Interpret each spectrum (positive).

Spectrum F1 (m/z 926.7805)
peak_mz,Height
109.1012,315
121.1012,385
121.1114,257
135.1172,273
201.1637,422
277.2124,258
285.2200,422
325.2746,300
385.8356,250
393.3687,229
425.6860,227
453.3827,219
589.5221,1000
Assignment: Small ions: 121.1012 C9H13+, 109.1012 C8H13+. Eluted at 1151 s. Collision energy 30.

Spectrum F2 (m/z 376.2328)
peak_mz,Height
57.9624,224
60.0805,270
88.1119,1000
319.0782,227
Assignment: Best ion formula, uncertain: C18H34NO7+. Eluted at 1151 s. Collision energy 30.
Peak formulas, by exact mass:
  m/z 60.0805 C3H10N+
  m/z 88.1119 C5H14N+

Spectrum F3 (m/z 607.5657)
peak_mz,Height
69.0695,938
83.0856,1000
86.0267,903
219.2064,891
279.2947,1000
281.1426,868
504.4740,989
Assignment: Composition C39H75O4+; not identified further. A better scan would help confirm this. Much of the strong signal is not assigned to this ion. Eluted at 1151 s. Collision energy 30.

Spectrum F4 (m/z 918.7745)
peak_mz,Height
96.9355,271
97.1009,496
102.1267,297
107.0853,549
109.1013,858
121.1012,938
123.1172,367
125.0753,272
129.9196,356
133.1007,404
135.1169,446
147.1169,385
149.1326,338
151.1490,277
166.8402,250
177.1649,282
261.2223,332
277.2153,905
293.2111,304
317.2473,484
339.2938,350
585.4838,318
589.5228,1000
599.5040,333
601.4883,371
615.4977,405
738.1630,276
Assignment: Small ions: 149.1326 C11H17+, 147.1169 C11H15+, 135.1169 C10H15+, 133.1007 C10H13+, 121.1012 C9H13+, 109.1013 C8H13+, 107.0853 C8H11+, 97.1009 C7H13+. Eluted at 1151 s. Collision energy 30.

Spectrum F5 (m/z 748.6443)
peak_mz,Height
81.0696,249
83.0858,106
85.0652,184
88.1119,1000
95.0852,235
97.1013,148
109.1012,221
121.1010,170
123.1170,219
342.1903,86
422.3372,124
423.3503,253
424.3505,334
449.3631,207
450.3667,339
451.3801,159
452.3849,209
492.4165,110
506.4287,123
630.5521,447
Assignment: Best ion formula, uncertain: C46H86NO6+. Eluted at 1151 s. Collision energy 30.
Peak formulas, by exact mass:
  m/z 81.0696 C6H9+
  m/z 83.0858 C6H11+
  m/z 85.0652 C5H9O+
  m/z 95.0852 C7H11+
  m/z 97.1013 C7H13+
  m/z 109.1012 C8H13+
  m/z 121.1010 C9H13+
  m/z 123.1170 C9H15+
  m/z 342.1903 C17H28NO6+
  m/z 422.3372 C26H46O4+•
  m/z 492.4165 C31H56O4+•

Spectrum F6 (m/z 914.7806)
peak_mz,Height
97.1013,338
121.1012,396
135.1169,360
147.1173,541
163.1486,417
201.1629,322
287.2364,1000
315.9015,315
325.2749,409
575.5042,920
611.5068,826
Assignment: Best ion formula, uncertain: C57H104NO7+. Eluted at 1151 s. Collision energy 30.
Peak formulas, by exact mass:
  m/z 97.1013 C7H13+
  m/z 121.1012 C9H13+
  m/z 135.1169 C10H15+
  m/z 147.1173 C11H15+
  m/z 163.1486 C12H19+
  m/z 201.1629 C15H21+
  m/z 287.2364 C20H31O+
  m/z 325.2749 C23H35N+•

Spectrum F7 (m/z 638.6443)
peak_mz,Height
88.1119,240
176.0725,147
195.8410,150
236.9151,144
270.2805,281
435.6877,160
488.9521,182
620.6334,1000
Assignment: A weak lead: Cer 41:0;O2, C41H83NO3, [M+H]+. A better scan would help confirm this. Eluted at 1152 s. Collision energy 30.
Peak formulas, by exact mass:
  m/z 88.1119 C5H14N+
  m/z 620.6334 C41H82NO2+ (H2O lost)

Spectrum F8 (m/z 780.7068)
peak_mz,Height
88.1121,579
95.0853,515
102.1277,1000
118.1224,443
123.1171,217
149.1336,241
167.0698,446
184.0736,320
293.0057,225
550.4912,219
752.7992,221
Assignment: Small ions: 118.1224 C6H16NO+, 102.1277 C6H16N+, 95.0853 C7H11+, 88.1121 C5H14N+. Eluted at 1152 s. Collision energy 30.

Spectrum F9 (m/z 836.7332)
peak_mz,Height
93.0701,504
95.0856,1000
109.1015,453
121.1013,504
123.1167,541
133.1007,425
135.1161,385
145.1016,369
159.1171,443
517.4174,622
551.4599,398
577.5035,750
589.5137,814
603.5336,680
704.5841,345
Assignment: Best ion formula, uncertain: C51H98NO7+. Eluted at 1152 s. Collision energy 30.
Peak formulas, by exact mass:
  m/z 93.0701 C7H9+
  m/z 95.0856 C7H11+
  m/z 109.1015 C8H13+
  m/z 121.1013 C9H13+
  m/z 123.1167 C9H15+
  m/z 133.1007 C10H13+
  m/z 135.1161 C10H15+
  m/z 145.1016 C11H13+
  m/z 159.1171 C12H15+
  m/z 577.5035 C33H69O7+
  m/z 603.5336 C39H71O4+

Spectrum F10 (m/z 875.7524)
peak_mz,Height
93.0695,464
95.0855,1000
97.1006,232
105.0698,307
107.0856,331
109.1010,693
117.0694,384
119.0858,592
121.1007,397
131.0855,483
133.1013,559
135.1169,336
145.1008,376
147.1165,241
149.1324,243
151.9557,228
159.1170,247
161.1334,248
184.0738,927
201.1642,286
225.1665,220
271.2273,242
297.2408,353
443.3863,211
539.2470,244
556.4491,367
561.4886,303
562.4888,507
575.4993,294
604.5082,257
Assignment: Small ions: 149.1324 C11H17+, 147.1165 C11H15+, 145.1008 C11H13+, 135.1169 C10H15+, 133.1013 C10H13+, 131.0855 C10H11+, 121.1007 C9H13+, 117.0694 C9H9+, 109.1010 C8H13+, 107.0856 C8H11+, 105.0698 C8H9+, 97.1006 C7H13+, 95.0855 C7H11+, 93.0695 C7H9+. The spectrum may be mixed. Eluted at 1152 s. Collision energy 30.

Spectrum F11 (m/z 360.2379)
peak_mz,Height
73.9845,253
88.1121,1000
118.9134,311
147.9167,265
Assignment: Best ion formula, uncertain: C18H34NO6+. The spectrum may be mixed. Eluted at 1152 s. Collision energy 30.
Peak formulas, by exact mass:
  m/z 88.1121 C5H14N+

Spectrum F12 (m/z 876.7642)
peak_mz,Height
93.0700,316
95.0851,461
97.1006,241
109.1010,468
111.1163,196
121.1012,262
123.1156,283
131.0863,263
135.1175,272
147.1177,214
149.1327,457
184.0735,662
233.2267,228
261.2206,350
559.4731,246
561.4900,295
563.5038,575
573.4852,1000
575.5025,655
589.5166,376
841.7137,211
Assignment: Small ions: 121.1012 C9H13+, 111.1163 C8H15+, 109.1010 C8H13+, 97.1006 C7H13+, 95.0851 C7H11+, 93.0700 C7H9+. Eluted at 1153 s. Collision energy 30.

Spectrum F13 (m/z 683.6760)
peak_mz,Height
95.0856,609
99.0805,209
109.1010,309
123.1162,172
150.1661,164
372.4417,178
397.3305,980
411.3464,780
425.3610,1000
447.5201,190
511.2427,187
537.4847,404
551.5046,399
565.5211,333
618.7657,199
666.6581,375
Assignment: Small ions: 123.1162 C9H15+, 109.1010 C8H13+, 99.0805 C6H11O+, 95.0856 C7H11+. Eluted at 1153 s. Collision energy 30.

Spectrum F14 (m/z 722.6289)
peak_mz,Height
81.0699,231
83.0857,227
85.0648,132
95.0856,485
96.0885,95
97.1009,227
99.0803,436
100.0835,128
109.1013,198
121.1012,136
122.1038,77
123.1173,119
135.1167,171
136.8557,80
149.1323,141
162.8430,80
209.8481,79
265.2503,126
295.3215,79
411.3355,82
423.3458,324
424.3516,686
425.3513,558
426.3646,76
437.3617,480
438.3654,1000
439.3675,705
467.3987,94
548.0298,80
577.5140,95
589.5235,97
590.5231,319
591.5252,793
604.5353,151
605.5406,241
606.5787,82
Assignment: Best ion formula, uncertain: C44H84NO6+. Eluted at 1153 s. Collision energy 30.

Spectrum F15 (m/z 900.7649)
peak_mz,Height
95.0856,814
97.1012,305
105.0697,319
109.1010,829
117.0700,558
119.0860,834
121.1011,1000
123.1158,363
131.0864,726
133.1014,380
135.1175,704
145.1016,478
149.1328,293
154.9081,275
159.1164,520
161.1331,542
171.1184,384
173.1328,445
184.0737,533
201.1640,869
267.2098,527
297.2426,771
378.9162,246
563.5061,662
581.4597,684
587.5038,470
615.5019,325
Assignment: Small ions: 159.1164 C12H15+, 121.1011 C9H13+, 117.0700 C9H9+, 109.1010 C8H13+, 105.0697 C8H9+, 97.1012 C7H13+, 95.0856 C7H11+. The spectrum may be mixed. Eluted at 1153 s. Collision energy 30.

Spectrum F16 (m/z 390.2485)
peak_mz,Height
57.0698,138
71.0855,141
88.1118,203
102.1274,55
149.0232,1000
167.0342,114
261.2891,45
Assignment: Best ion formula, uncertain: C19H36NO7+. This ion alone may not settle the call. Eluted at 1153 s. Collision energy 30.
Peak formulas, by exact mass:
  m/z 57.0698 C4H9+
  m/z 71.0855 C5H11+
  m/z 88.1118 C5H14N+
  m/z 102.1274 C6H16N+
  m/z 149.0232 C8H5O3+
  m/z 167.0342 C8H7O4+

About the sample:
Species: Caenorhabditis elegans
MS platform: Thermo Orbitrap ID-X Tribrid
Medium: NGM plates with OP50, 51 mM NaCl
Method: positive mode lipidomics, C18
Time: day 1 adult
Genotype: wild type
Material: whole worms (day 1 adults)
Sample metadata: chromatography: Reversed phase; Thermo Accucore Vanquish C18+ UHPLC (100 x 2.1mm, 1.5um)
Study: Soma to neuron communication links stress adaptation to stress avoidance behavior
